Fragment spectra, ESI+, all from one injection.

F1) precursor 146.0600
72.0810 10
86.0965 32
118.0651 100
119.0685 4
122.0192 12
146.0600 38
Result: Composition C9H8NO+; not identified further. A better scan would help confirm this. Confidence 0.98. RT = 0.8 min.
Annotated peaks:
  m/z 118.0651 C8H8N+ (loss of CO)
  m/z 146.0600 C9H8NO+ precursor

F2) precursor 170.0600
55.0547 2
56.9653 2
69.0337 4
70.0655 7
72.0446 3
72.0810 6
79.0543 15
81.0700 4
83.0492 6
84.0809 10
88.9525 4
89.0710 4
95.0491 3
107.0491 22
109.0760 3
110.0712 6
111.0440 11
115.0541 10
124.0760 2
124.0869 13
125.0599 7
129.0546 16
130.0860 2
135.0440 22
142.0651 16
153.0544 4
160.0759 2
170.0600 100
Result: Ion formula probably C11H8NO+. RT = 0.8 min

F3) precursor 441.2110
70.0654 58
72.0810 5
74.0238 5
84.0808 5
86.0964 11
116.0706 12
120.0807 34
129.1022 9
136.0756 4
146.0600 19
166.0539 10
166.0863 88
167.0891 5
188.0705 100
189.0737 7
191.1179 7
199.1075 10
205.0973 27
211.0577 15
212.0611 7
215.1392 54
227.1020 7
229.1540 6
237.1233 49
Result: Low-mass fragments fit 129.1022 C6H13N2O+, 120.0807 C8H10N+, 116.0706 C5H10NO2+, 86.0964 C5H12N+, 74.0238 C2H4NO2+, 70.0654 C4H8N+. Often a marker: 120.0807 (phenylalanine immonium), 70.0654 (proline immonium); isomers are possible. RT = 0.9 min

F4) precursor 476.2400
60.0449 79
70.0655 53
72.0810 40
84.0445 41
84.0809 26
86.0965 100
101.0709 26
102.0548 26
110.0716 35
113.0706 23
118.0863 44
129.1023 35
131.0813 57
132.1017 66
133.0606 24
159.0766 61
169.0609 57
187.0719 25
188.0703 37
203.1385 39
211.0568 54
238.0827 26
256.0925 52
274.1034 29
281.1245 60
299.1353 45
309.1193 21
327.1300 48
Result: Ranked ion formulas (unconfirmed): C24H34N3O7+, score 0.14. Low-mass fragments fit 169.0609 C7H9N2O3+, 159.0766 C6H11N2O3+, 132.1017 C6H14NO2+, 131.0813 C5H11N2O2+, 129.1023 C6H13N2O+, 118.0863 C5H12NO2+, 113.0706 C5H9N2O+, 102.0548 C4H8NO2+, 101.0709 C4H9N2O+, 86.0965 C5H12N+, 84.0809 C5H10N+, 84.0445 C4H6NO+, 72.0810 C4H10N+, 70.0655 C4H8N+, 60.0449 C2H6NO+. Often a marker: 86.0965 (leucine or isoleucine immonium), 84.0809 (lysine or pipecolate immonium), 84.0445 (glutamate or glutamine fragment); isomers are possible. RT = 0.9 min

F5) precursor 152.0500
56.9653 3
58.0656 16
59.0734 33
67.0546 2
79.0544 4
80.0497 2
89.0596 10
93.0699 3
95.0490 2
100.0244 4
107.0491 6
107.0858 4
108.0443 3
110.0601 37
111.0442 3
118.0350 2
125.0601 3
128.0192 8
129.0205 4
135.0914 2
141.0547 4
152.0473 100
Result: Low-mass fragments fit 89.0596 C4H9O2+, 58.0656 C3H8N+. Often a marker: 89.0596 (polyethylene glycol unit); isomers are possible. RT = 0.9 min

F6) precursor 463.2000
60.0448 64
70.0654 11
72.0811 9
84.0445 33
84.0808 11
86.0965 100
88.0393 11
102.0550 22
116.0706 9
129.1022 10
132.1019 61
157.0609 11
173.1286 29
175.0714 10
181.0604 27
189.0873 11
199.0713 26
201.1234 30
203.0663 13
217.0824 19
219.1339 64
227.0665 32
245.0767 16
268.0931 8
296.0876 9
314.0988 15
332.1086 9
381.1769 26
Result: Low-mass fragments fit 173.1286 C8H17N2O2+, 157.0609 C6H9N2O3+, 132.1019 C6H14NO2+, 129.1022 C6H13N2O+, 116.0706 C5H10NO2+, 102.0550 C4H8NO2+, 88.0393 C3H6NO2+, 86.0965 C5H12N+, 84.0808 C5H10N+, 84.0445 C4H6NO+, 72.0811 C4H10N+, 70.0654 C4H8N+, 60.0448 C2H6NO+. Often a marker: 86.0965 (leucine or isoleucine immonium), 84.0445 (glutamate or glutamine fragment); isomers are possible. RT = 0.9 min

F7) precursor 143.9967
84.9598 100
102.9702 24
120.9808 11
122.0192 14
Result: Likely inorganic or metal-containing ion. Confidence 0.80. RT = 1.0 min

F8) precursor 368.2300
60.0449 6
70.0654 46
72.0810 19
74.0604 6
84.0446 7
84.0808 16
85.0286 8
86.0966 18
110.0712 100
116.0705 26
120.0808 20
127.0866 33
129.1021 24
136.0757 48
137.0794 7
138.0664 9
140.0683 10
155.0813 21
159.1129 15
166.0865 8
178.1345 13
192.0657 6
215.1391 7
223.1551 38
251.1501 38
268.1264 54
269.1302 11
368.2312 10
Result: Low-mass fragments fit 166.0865 C9H12NO2+, 159.1129 C7H15N2O2+, 155.0813 C7H11N2O2+, 138.0664 C6H8N3O+, 136.0757 C8H10NO+, 129.1021 C6H13N2O+, 127.0866 C6H11N2O+, 120.0808 C8H10N+, 116.0705 C5H10NO2+, 110.0712 C5H8N3+, 86.0966 C5H12N+, 85.0286 C4H5O2+, 84.0808 C5H10N+, 84.0446 C4H6NO+, 74.0604 C3H8NO+, 72.0810 C4H10N+, 70.0654 C4H8N+, 60.0449 C2H6NO+. Often a marker: 136.0757 (tyrosine immonium), 120.0808 (phenylalanine immonium), 110.0712 (histidine immonium); isomers are possible. RT = 0.9 min

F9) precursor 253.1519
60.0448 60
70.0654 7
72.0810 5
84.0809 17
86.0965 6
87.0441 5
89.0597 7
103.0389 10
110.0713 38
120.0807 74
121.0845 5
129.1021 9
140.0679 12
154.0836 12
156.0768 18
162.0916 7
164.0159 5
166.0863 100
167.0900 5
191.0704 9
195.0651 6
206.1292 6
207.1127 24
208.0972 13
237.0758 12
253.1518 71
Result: Ion formula probably C11H22N2NaO3+. Likely class: Carboxylic acids and derivatives. Confidence 0.72. RT = 0.8 min.
Annotated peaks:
  m/z 60.0448 C2H6NO+
  m/z 70.0654 C4H8N+
  m/z 72.0810 C4H10N+
  m/z 84.0809 C5H10N+
  m/z 86.0965 C5H12N+
  m/z 87.0441 C4H7O2+
  m/z 103.0389 C4H7O3+
  m/z 120.0807 C8H10N+
  m/z 129.1021 C6H13N2O+
  m/z 140.0679 C5H11NNaO2+
  m/z 154.0836 C6H13NNaO2+ (loss of C5H9NO)
  m/z 162.0916 C10H12NO+ (loss of CH10NNaO2)
  m/z 166.0863 C9H12NO2+ (loss of C2H10NNaO)
  m/z 253.1518 C11H22N2NaO3+ precursor

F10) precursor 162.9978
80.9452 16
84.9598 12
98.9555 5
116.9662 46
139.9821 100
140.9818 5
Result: Likely inorganic or metal-containing ion. Confidence 0.80. RT = 0.9 min

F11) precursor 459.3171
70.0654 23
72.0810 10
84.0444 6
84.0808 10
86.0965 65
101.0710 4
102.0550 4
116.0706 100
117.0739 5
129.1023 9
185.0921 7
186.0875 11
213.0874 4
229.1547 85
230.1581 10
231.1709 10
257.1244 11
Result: Ion formula probably C22H43N4O6+. The call may need more than this one scan. Confidence 0.74. RT = 0.8 min.
Annotated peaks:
  m/z 70.0654 C4H8N+
  m/z 72.0810 C4H10N+
  m/z 84.0444 C4H6NO+
  m/z 84.0808 C5H10N+
  m/z 86.0965 C5H12N+
  m/z 101.0710 C4H9N2O+
  m/z 102.0550 C4H8NO2+
  m/z 116.0706 C5H10NO2+
  m/z 129.1023 C6H13N2O+
  m/z 185.0921 C8H13N2O3+
  m/z 186.0875 C7H12N3O3+
  m/z 213.0874 C9H13N2O4+
  m/z 229.1547 C11H21N2O3+
  m/z 231.1709 C11H23N2O3+
  m/z 257.1244 C10H17N4O4+

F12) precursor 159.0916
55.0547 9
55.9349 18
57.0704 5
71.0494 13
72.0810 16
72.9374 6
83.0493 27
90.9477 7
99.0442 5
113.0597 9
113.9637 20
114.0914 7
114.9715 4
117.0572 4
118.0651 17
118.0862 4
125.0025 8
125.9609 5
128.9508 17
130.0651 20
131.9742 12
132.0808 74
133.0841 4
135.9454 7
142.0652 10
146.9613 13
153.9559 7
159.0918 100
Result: Composition C10H11N2+; not identified further. RT = 0.8 min

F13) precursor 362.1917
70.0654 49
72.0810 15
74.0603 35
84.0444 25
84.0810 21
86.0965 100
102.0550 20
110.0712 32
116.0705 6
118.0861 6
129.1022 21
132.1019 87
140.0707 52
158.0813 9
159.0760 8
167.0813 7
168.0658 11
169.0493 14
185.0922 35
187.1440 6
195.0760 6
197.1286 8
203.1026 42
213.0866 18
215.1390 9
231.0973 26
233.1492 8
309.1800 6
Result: [M+H]+ of C15H27N3O7; a weak lead is Thr-Glu-Ile, CCC(C)C(NC(=O)C(CCC(=O)O)NC(=O)C(N)C(C)O)C(=O)O or something close to it. Likely class: Polypeptides. Confidence 0.51. RT = 0.9 min.
Ranked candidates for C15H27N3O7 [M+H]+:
  Thr-Glu-Leu, CC(C)CC(NC(=O)C(CCC(=O)O)NC(=O)C(N)C(C)O)C(=O)O (0.25)
  Thr-Glu-Ile, CCC(C)C(NC(=O)C(CCC(=O)O)NC(=O)C(N)C(C)O)C(=O)O (0.09)
  not listed (0.66)
Annotated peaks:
  m/z 70.0654 C4H8N+
  m/z 72.0810 C4H10N+
  m/z 74.0603 C3H8NO+
  m/z 84.0444 C4H6NO+
  m/z 84.0810 C5H10N+
  m/z 86.0965 C5H12N+
  m/z 102.0550 C4H8NO2+
  m/z 110.0712 C5H8N3+
  m/z 116.0705 C5H10NO2+
  m/z 118.0861 C5H12NO2+
  m/z 129.1022 C6H13N2O+
  m/z 132.1019 C6H14NO2+
  m/z 140.0707 C7H10NO2+
  m/z 158.0813 C7H12NO3+
  m/z 159.0760 C6H11N2O3+
  m/z 167.0813 C8H11N2O2+
  m/z 168.0658 C8H10NO3+
  m/z 169.0493 C8H9O4+
  m/z 185.0922 C8H13N2O3+
  m/z 187.1440 C9H19N2O2+
  m/z 195.0760 C9H11N2O3+
  m/z 197.1286 C10H17N2O2+
  m/z 203.1026 C8H15N2O4+
  m/z 213.0866 C9H13N2O4+
  m/z 215.1390 C10H19N2O3+
  m/z 231.0973 C9H15N2O5+
  m/z 233.1492 C10H21N2O4+

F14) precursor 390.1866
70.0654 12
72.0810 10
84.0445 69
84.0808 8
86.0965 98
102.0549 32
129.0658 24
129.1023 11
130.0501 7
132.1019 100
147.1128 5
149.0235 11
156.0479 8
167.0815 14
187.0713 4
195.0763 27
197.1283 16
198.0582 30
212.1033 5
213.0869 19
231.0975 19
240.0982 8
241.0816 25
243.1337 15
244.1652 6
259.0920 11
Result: [M+H]+ of C16H27N3O8; a weak lead is Glu-Glu-Leu, CC(C)CC(NC(=O)C(CCC(=O)O)NC(=O)C(N)CCC(=O)O)C(=O)O or something close to it. Likely class: Polypeptides. Confidence 0.52. RT = 0.9 min.
Ranked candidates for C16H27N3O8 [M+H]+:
  Glu-Glu-Leu, CC(C)CC(NC(=O)C(CCC(=O)O)NC(=O)C(N)CCC(=O)O)C(=O)O (0.34)
  Glu-Glu-Ile, CCC(C)C(NC(=O)C(CCC(=O)O)NC(=O)C(N)CCC(=O)O)C(=O)O (0.10)
  not listed (0.56)
Annotated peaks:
  m/z 70.0654 C4H8N+
  m/z 72.0810 C4H10N+
  m/z 84.0445 C4H6NO+
  m/z 84.0808 C5H10N+
  m/z 86.0965 C5H12N+
  m/z 102.0549 C4H8NO2+
  m/z 129.0658 C5H9N2O2+
  m/z 129.1023 C6H13N2O+
  m/z 130.0501 C5H8NO3+
  m/z 132.1019 C6H14NO2+
  m/z 147.1128 C6H15N2O2+
  m/z 149.0235 C8H5O3+
  m/z 167.0815 C8H11N2O2+
  m/z 187.0713 C7H11N2O4+
  m/z 195.0763 C9H11N2O3+
  m/z 197.1283 C10H17N2O2+
  m/z 212.1033 C9H14N3O3+
  m/z 213.0869 C9H13N2O4+
  m/z 231.0975 C9H15N2O5+
  m/z 240.0982 C10H14N3O4+
  m/z 241.0816 C10H13N2O5+
  m/z 243.1337 C11H19N2O4+
  m/z 244.1652 C11H22N3O3+
  m/z 259.0920 C10H15N2O6+

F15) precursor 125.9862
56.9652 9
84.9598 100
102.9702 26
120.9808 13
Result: Likely calcium adduct ion: CaC3H4NO2+. Confidence 0.65. RT = 0.8 min

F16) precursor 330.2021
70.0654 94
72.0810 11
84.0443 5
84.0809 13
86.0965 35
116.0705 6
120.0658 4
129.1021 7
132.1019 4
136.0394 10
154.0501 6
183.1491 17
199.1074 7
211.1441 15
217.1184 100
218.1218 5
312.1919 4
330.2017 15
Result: [M+H]+ of C15H27N3O5; a weak lead is Ile-Pro-Thr, CCC(C)C(N)C(=O)N1CCCC1C(=O)NC(C(=O)O)C(C)O or something close to it. Likely class: Carboxylic acids and derivatives. Confidence 0.60. RT = 0.8 min.
Ranked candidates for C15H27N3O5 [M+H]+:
  Ile-Pro-Thr, CCC(C)C(N)C(=O)N1CCCC1C(=O)NC(C(=O)O)C(C)O (0.60)
  Leu-Pro-Thr, CC(C)CC(N)C(=O)N1CCCC1C(=O)NC(C(=O)O)C(C)O (0.12)
  not listed (0.28)
Annotated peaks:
  m/z 70.0654 C4H8N+
  m/z 72.0810 C4H10N+
  m/z 84.0443 C4H6NO+
  m/z 84.0809 C5H10N+
  m/z 86.0965 C5H12N+
  m/z 116.0705 C5H10NO2+
  m/z 120.0658 C4H10NO3+
  m/z 129.1021 C6H13N2O+
  m/z 132.1019 C6H14NO2+
  m/z 136.0394 C7H6NO2+
  m/z 154.0501 C7H8NO3+
  m/z 183.1491 C10H19N2O+
  m/z 199.1074 C9H15N2O3+
  m/z 211.1441 C11H19N2O2+
  m/z 217.1184 C9H17N2O4+
  m/z 312.1919 C15H26N3O4+ (loss of H2O)
  m/z 330.2017 C15H28N3O5+ precursor

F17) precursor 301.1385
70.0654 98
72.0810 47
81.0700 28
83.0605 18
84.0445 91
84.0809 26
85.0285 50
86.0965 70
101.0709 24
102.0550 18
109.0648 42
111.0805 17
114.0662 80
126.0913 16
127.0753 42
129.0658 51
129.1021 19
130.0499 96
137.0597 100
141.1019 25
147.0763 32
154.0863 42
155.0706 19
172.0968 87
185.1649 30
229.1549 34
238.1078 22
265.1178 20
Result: Ion C13H21N2O6+, likely [M+H]+ of C13H20N2O6; structure open. Confidence 0.71. RT = 0.9 min.
Annotated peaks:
  m/z 70.0654 C4H8N+
  m/z 72.0810 C4H10N+
  m/z 81.0700 C6H9+
  m/z 83.0605 C4H7N2+
  m/z 84.0445 C4H6NO+
  m/z 84.0809 C5H10N+
  m/z 85.0285 C4H5O2+
  m/z 86.0965 C5H12N+
  m/z 101.0709 C4H9N2O+
  m/z 102.0550 C4H8NO2+
  m/z 109.0648 C7H9O+
  m/z 111.0805 C7H11O+
  m/z 126.0913 C7H12NO+
  m/z 127.0753 C7H11O2+
  m/z 129.0658 C5H9N2O2+
  m/z 129.1021 C6H13N2O+
  m/z 130.0499 C5H8NO3+
  m/z 137.0597 C8H9O2+
  m/z 141.1019 C7H13N2O+
  m/z 147.0763 C5H11N2O3+
  m/z 154.0863 C8H12NO2+
  m/z 155.0706 C8H11O3+
  m/z 172.0968 C8H14NO3+
  m/z 185.1649 C10H21N2O+
  m/z 229.1549 C11H21N2O3+ (loss of C2O3)
  m/z 238.1078 C12H16NO4+ (loss of CH5NO2)
  m/z 265.1178 C13H17N2O4+ (loss of 2 H2O)

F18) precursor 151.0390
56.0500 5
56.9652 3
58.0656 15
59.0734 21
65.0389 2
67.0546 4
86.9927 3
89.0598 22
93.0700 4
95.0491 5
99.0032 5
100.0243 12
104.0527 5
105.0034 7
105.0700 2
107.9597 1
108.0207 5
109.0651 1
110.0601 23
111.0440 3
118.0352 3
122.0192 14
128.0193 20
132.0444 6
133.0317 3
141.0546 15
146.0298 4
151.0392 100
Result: Ion formula probably C8H7O3+. May be an in-source fragment. Some main peaks are unassigned, so the spectrum may be mixed. RT = 1.0 min

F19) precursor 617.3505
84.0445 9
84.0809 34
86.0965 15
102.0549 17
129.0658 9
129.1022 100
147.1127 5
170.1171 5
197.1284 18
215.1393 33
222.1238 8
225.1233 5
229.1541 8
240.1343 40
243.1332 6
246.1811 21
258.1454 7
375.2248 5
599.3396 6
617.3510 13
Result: Ranked ion formulas (unconfirmed): C27H49N6O10+, score 0.48. Low-mass fragments fit 129.1022 C6H13N2O+, 129.0658 C5H9N2O2+, 102.0549 C4H8NO2+, 86.0965 C5H12N+, 84.0809 C5H10N+, 84.0445 C4H6NO+. Often a marker: 86.0965 (leucine or isoleucine immonium), 84.0809 (lysine or pipecolate immonium); isomers are possible. RT = 1.0 min

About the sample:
Organism or sample type: Homo sapiens
Instrument: Q Exactive
Preparation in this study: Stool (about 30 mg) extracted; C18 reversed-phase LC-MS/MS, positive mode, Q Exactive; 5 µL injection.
Clinical group: inflammatory bowel disease
Material: feces
Method: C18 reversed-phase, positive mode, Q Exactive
Dataset: SEED - Hyperbaric
